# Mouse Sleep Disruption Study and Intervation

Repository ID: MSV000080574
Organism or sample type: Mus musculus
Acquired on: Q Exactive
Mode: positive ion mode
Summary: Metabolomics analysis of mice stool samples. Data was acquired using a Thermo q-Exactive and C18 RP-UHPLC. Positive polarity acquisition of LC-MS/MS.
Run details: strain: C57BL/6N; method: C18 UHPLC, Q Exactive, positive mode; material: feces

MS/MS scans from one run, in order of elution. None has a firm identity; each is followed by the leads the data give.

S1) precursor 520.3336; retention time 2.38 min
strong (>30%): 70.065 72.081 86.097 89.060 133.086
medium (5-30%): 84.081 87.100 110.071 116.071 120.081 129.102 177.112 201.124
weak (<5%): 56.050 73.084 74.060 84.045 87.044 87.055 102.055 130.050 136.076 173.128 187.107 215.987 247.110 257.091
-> Best ion formula, uncertain: C22H50NO12+. Likely class: Organooxygen compounds. Estimated probability 0.81.
Assigned peaks: 87.044 C4H7O2+; 89.060 C4H9O2+; 133.086 C6H13O3+; 177.112 C8H17O4+

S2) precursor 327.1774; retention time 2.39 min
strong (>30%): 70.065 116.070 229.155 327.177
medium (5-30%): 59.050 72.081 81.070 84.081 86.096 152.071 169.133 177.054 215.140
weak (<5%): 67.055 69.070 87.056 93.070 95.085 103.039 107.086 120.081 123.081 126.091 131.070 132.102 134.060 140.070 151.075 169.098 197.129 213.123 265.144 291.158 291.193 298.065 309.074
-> Small ions: 120.081 C8H10N+, 116.070 C5H10NO2+, 107.086 C8H11+, 103.039 C4H7O3+, 93.070 C7H9+, 87.056 C3H7N2O+, 86.096 C5H12N+, 84.081 C5H10N+, 81.070 C6H9+, 72.081 C4H10N+, 70.065 C4H8N+, 69.070 C5H9+, 67.055 C5H7+, 59.050 C3H7O+.

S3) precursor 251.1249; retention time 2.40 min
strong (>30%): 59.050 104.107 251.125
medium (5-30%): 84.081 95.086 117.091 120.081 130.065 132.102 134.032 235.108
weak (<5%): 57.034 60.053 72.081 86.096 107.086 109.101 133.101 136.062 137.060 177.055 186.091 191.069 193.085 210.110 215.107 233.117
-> Small ions: 130.065 C9H8N+, 120.081 C8H10N+, 104.107 C5H14NO+, 95.086 C7H11+, 84.081 C5H10N+, 59.050 C3H7O+.

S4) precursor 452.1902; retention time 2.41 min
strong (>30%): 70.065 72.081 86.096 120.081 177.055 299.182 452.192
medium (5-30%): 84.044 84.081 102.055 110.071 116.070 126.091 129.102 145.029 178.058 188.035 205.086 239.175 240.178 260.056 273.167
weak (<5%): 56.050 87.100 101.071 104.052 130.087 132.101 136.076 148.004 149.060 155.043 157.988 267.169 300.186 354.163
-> Small ions: 120.081 C8H10N+, 116.070 C5H10NO2+, 102.055 C4H8NO2+, 86.096 C5H12N+, 84.081 C5H10N+, 84.044 C4H6NO+, 72.081 C4H10N+, 70.065 C4H8N+.

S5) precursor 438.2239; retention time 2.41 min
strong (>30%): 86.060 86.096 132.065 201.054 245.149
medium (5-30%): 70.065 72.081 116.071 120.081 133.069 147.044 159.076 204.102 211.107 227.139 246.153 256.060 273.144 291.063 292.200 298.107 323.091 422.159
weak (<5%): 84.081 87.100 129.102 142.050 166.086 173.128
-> Best ion formula, uncertain: C21H32N3O7+. This ion alone may not settle the call. Estimated probability 0.64.
Assigned peaks: 70.065 C4H8N+; 72.081 C4H10N+; 86.060 C4H8NO+; 86.096 C5H12N+; 116.071 C5H10NO2+; 120.081 C8H10N+; 129.102 C6H13N2O+; 132.065 C5H10NO3+; 142.050 C6H8NO3+; 147.044 C9H7O2+; 159.076 C6H11N2O3+; 173.128 C8H17N2O2+; 201.054 C12H9O3+; 204.102 C12H14NO2+; 211.107 C10H15N2O3+; 227.139 C11H19N2O3+; 245.149 C11H21N2O4+; 273.144 C12H21N2O5+; 292.200 C16H26N3O2+

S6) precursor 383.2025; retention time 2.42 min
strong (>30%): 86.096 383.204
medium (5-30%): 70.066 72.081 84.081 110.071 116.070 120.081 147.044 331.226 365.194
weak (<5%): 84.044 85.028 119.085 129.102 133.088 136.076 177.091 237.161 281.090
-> Precursor loses H2O to 365.194. Candidate ion formulas, none certain: C15H31N2O9+, score 0.52. If right, neutral C15H30N2O9, [M+H]+. Assuming C15H31N2O9+: main product ions: 365.194 C15H29N2O8+, 237.161 C13H21N2O2+, 177.091 C11H13O2+, 147.044 C9H7O2+, 136.076 C8H10NO+, 129.102 C6H13N2O+, 120.081 C8H10N+, 119.085 C9H11+, 116.070 C5H10NO2+, 86.096 C5H12N+, 85.028 C4H5O2+, 84.081 C5H10N+, 84.044 C4H6NO+, 72.081 C4H10N+, 70.066 C4H8N+.

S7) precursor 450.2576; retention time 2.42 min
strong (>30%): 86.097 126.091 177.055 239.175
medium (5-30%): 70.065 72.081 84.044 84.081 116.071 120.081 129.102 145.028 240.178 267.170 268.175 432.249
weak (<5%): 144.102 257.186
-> Likely formula C23H35N3O6 ([M+H]+, ion C23H36N3O6+). Estimated probability 0.87.
Assigned peaks: 70.065 C4H8N+; 72.081 C4H10N+; 84.044 C4H6NO+; 84.081 C5H10N+; 86.097 C5H12N+; 116.071 C5H10NO2+; 120.081 C8H10N+; 126.091 C7H12NO+; 129.102 C6H13N2O+; 145.028 C9H5O2+; 177.055 C10H9O3+; 239.175 C13H23N2O2+; 267.170 C14H23N2O3+; 432.249 C23H34N3O5+ (loss of H2O)

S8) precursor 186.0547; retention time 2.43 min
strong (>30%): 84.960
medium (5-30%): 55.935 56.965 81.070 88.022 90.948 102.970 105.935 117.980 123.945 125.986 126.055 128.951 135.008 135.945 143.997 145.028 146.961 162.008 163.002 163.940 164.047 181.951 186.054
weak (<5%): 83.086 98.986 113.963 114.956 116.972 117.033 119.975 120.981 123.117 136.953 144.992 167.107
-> Likely calcium adduct ion: CaC5H12N3O2+. Estimated probability 0.52.

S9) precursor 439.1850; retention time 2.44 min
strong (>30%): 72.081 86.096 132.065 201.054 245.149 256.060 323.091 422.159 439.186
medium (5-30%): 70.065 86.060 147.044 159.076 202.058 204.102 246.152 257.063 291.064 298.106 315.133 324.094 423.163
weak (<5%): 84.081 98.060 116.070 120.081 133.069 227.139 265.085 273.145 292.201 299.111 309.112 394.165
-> Likely formula C24H26N2O6 ([M+H]+, ion C24H27N2O6+). Estimated probability 0.84.
Assigned peaks: 70.065 C4H8N+; 72.081 C4H10N+; 86.060 C4H8NO+; 86.096 C5H12N+; 116.070 C5H10NO2+; 132.065 C5H10NO3+; 147.044 C9H7O2+; 159.076 C6H11N2O3+; 201.054 C12H9O3+; 204.102 C12H14NO2+; 256.060 C14H10NO4+; 273.145 C12H21N2O5+; 291.064 C18H11O4+; 298.106 C17H16NO4+; 315.133 C17H19N2O4+; 323.091 C19H15O5+; 422.159 C24H24NO6+ (loss of NH3); 439.186 precursor

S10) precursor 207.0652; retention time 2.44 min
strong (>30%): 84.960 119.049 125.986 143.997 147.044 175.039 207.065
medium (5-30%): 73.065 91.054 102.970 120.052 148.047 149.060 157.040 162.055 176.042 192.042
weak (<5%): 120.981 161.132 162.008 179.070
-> [M+H-H2O]+ of C11H12O5; best candidate, uncertain: Sinapic acid, COc1cc(C=CC(=O)O)cc(OC)c1O. Likely class: Cinnamic acids and derivatives. Estimated probability 0.66.
Assigned peaks: 91.054 C7H7+; 119.049 C8H7O+ (loss of C3H4O3); 147.044 C9H7O2+ (loss of C2H4O2); 149.060 C9H9O2+ (loss of C2H2O2); 175.039 C10H7O3+ (loss of CH4O); 179.070 C10H11O3+ (loss of CO); 192.042 C10H8O4+•; 207.065 precursor
Candidates for C11H12O5 [M+H-H2O]+, with the chance of each: Sinapic acid, COc1cc(C=CC(=O)O)cc(OC)c1O (66%); not listed (34%)

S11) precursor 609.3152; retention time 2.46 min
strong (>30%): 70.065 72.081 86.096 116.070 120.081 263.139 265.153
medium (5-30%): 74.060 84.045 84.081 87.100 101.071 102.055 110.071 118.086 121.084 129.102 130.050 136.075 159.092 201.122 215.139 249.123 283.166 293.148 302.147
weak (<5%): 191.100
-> Best ion formula, uncertain: C29H45N4O10+. This scan alone may not settle the call. Estimated probability 0.62.
Assigned peaks: 70.065 C4H8N+; 72.081 C4H10N+; 74.060 C3H8NO+; 84.045 C4H6NO+; 84.081 C5H10N+; 86.096 C5H12N+; 101.071 C4H9N2O+; 102.055 C4H8NO2+; 110.071 C5H8N3+; 116.070 C5H10NO2+; 118.086 C5H12NO2+; 120.081 C8H10N+; 129.102 C6H13N2O+; 130.050 C5H8NO3+; 136.075 C8H10NO+; 159.092 C10H11N2+; 201.122 C9H17N2O3+; 215.139 C10H19N2O3+; 249.123 C13H17N2O3+; 263.139 C14H19N2O3+; 265.153 C14H21N2O3+; 283.166 C14H23N2O4+; 293.148 C15H21N2O4+

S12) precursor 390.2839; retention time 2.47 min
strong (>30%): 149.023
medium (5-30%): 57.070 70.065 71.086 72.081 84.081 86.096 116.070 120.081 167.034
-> Best ion formula, uncertain: C20H40NO6+. The call may need more than this one scan. Estimated probability 0.78.
Assigned peaks: 57.070 C4H9+; 71.086 C5H11+; 149.023 C8H5O3+; 167.034 C8H7O4+

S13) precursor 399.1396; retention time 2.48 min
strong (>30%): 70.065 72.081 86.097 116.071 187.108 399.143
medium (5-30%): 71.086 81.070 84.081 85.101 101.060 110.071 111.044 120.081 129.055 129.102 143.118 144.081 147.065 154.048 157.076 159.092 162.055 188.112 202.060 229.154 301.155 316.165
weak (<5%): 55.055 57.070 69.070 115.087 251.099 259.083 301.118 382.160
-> Small ions: 144.081 C10H10N+, 120.081 C8H10N+, 116.071 C5H10NO2+, 115.087 C5H11N2O+, 86.097 C5H12N+, 85.101 C6H13+, 84.081 C5H10N+, 81.070 C6H9+, 72.081 C4H10N+, 71.086 C5H11+, 70.065 C4H8N+, 57.070 C4H9+, 55.055 C4H7+.

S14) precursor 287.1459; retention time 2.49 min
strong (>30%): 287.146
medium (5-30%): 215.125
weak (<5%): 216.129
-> Likely formula C12H24O6 ([M+Na]+, ion C12H24NaO6+). Likely class: Carboxylic acids and derivatives. Estimated probability 0.76.
Assigned peaks: 215.125 C9H20NaO4+ (loss of C3H4O2); 287.146 precursor
Candidates for C12H24O6 [M+Na]+, with the chance of each: 3-[2-[2-(2-propoxyethoxy)ethoxy]ethoxy]propanoic acid, CCCOCCOCCOCCOCCC(=O)O (41%); CC(O)COC(C)COC(C)COC(C)C(=O)O (in silico) (4%); not listed (55%)

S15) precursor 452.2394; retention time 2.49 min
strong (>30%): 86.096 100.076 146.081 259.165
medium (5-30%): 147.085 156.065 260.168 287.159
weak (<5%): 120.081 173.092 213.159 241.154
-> Likely formula C22H33N3O7 ([M+H]+, ion C22H34N3O7+). Likely class: Carboxylic acids and derivatives. Estimated probability 0.90.
Assigned peaks: 86.096 C5H12N+; 100.076 C5H10NO+; 146.081 C6H12NO3+; 156.065 C7H10NO3+; 213.159 C11H21N2O2+; 241.154 C12H21N2O3+; 259.165 C12H23N2O4+; 287.159 C13H23N2O5+

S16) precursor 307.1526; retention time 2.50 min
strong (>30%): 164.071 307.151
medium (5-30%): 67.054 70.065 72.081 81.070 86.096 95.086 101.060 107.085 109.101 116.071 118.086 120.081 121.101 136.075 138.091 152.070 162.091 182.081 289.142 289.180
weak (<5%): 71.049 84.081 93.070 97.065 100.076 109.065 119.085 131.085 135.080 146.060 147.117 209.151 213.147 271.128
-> Precursor loses H2O to 289.142. Small ions: 147.117 C11H15+, 121.101 C9H13+, 120.081 C8H10N+, 119.085 C9H11+, 118.086 C5H12NO2+, 116.071 C5H10NO2+, 109.101 C8H13+, 107.085 C8H11+, 95.086 C7H11+, 93.070 C7H9+, 86.096 C5H12N+, 84.081 C5H10N+, 81.070 C6H9+, 72.081 C4H10N+, 70.065 C4H8N+, 67.054 C5H7+.
